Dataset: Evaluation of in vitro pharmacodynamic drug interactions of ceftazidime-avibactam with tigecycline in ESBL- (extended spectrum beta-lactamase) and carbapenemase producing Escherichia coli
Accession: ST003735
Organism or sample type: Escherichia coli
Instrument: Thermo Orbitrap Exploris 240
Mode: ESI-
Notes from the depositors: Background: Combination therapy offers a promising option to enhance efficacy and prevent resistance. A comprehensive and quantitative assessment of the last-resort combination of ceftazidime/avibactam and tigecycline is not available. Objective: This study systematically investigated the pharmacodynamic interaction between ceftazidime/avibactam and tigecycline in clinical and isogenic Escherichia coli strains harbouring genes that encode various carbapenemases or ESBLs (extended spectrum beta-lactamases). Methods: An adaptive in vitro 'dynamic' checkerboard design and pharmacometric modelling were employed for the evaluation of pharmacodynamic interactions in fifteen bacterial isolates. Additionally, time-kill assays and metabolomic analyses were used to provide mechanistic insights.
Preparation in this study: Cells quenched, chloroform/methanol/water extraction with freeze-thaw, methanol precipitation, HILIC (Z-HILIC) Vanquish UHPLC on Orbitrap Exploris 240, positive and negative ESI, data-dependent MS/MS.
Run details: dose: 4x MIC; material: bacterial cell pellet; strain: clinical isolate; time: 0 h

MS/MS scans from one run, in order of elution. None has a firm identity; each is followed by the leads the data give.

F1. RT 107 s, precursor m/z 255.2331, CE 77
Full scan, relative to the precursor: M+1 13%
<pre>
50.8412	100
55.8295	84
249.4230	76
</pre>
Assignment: Ion formula C16H31O2-; adduct and structure open. This scan alone may not settle the call. Much of the strong signal is not assigned to this ion.

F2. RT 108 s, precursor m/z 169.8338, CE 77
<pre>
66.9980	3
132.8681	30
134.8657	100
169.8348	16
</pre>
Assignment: Reads as inorganic or metal-containing ion. This scan alone may not settle the call. Confidence 0.78.

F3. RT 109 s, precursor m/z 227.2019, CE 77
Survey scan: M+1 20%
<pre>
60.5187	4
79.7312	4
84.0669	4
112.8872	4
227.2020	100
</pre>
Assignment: Tentative composition C14H27O2-. This scan alone may not settle the call.

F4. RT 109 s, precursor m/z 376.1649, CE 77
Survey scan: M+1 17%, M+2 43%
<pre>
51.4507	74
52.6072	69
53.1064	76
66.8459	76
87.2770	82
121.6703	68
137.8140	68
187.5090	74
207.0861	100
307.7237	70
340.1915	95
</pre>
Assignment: Ion formula C16H27ClN3O5-; adduct and structure open. Another ion of the same compound would help confirm this. Much of the strong signal is not assigned to this ion.

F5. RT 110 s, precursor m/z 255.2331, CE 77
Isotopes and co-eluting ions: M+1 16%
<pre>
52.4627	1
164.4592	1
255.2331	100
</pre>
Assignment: Ion formula C16H31O2-; adduct and structure open. This scan alone may not settle the call.

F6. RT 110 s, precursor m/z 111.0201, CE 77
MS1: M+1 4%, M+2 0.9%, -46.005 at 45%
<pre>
41.9986	100 (CNO- (C3H3NO lost))
111.0202	88 (C4H3N2O2- precursor)
</pre>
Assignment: Ion formula C4H3N2O2-; adduct and structure open. This scan alone may not settle the call. Confidence 0.98.

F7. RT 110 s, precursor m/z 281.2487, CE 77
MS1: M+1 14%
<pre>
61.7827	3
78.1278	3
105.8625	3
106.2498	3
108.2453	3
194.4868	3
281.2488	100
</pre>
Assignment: Ion formula C18H33O2-; adduct and structure open. This scan alone may not settle the call.

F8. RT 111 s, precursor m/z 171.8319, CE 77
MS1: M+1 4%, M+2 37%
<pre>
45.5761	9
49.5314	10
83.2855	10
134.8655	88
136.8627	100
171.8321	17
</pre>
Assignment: Reads as inorganic or metal-containing ion. This scan alone may not settle the call. Confidence 0.78.

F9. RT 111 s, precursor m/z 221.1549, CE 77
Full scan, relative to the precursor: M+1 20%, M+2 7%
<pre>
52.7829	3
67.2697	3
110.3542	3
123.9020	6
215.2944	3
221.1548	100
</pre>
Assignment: Tentative composition C14H21O2-. This scan alone may not settle the call.

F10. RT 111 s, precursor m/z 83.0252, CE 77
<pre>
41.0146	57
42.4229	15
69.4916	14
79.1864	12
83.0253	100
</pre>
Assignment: Ion formula C3H3N2O-; adduct and structure open. This scan alone may not settle the call. Confidence 0.98.
Possible structures for C3H4N2O [M-H]- (probability): 0.10 1,3-Dihydroimidazol-2-one, O=c1[nH]cc[nH]1 | 0.90 other

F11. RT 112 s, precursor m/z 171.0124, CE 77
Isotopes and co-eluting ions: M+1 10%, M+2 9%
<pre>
79.9575	46
107.0510	13 (C7H7O- (O2S lost))
171.0124	100 (C7H7O3S- precursor)
</pre>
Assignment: Likely p-Toluenesulfonic acid, Cc1ccc(S(=O)(=O)O)cc1 (C7H8O3S, [M-H]-). Confidence 0.88.
Possible structures for C7H8O3S [M-H]- (probability): 0.88 p-Toluenesulfonic acid, Cc1ccc(S(=O)(=O)O)cc1 | 0.05 2-Methylbenzenesulfonic acid, Cc1ccccc1S(=O)(=O)O | 0.07 other

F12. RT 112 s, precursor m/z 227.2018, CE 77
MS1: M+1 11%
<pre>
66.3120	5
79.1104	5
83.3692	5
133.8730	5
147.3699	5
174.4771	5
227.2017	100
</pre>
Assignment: Ion formula C14H27O2-; adduct and structure open. This scan alone may not settle the call.

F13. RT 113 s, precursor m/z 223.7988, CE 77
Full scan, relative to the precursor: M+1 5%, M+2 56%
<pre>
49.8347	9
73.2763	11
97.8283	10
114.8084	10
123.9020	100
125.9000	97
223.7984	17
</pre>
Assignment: Reads as inorganic or metal-containing ion. This scan alone may not settle the call. Confidence 0.78.

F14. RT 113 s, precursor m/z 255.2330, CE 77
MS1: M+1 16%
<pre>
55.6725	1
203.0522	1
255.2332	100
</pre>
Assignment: Tentative composition C16H31O2-. This scan alone may not settle the call.

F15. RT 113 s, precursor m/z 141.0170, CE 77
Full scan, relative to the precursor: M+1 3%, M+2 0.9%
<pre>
59.0139	100 (C2H3O2- (C2H3NaO2 lost))
</pre>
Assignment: Tentative composition C4H6NaO4-. Another ion of the same compound would help confirm this. Confidence 0.87.

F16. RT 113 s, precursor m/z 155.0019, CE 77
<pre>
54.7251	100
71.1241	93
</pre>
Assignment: Tentative composition C3H7O5S-. This scan alone may not settle the call. Much of the strong signal is not assigned to this ion.

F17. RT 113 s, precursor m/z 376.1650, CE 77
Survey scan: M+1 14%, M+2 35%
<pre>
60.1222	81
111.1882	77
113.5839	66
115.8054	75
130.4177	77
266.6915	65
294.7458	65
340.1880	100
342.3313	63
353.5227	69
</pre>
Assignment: Ion formula C16H27ClN3O5-; adduct and structure open. Another ion of the same compound would help confirm this. Much of the strong signal is not assigned to this ion.

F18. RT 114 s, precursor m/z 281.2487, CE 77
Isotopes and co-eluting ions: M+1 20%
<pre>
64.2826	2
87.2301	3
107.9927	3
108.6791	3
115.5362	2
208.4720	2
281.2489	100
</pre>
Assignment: Ion formula C18H33O2-; adduct and structure open. This scan alone may not settle the call.

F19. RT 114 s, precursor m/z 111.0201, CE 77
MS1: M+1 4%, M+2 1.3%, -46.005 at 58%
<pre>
41.9986	100 (CNO- (C3H3NO lost))
80.4768	2
111.0202	62 (C4H3N2O2- precursor)
</pre>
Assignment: Ion formula C4H3N2O2-; adduct and structure open. This scan alone may not settle the call. Confidence 0.98.

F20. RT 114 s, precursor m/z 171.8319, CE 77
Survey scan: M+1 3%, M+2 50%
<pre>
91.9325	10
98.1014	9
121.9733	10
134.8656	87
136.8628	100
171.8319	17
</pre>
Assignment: Reads as inorganic or metal-containing ion. Confidence 0.80.

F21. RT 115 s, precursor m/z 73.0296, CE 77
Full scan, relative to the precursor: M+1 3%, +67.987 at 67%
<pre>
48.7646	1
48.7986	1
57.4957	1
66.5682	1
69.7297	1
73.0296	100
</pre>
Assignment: Ion formula C3H5O2-; adduct and structure open. This scan alone may not settle the call.

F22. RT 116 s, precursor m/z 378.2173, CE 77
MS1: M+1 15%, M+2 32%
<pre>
116.0722	78 (C5H10NO2-)
275.8887	23
305.2531	30
342.2404	100 (C17H32N3O4- (HCl lost))
</pre>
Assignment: Likely formula C17H33N3O4 ([M+Cl]-, ion C17H33ClN3O4-). This scan alone may not settle the call. Confidence 0.89.
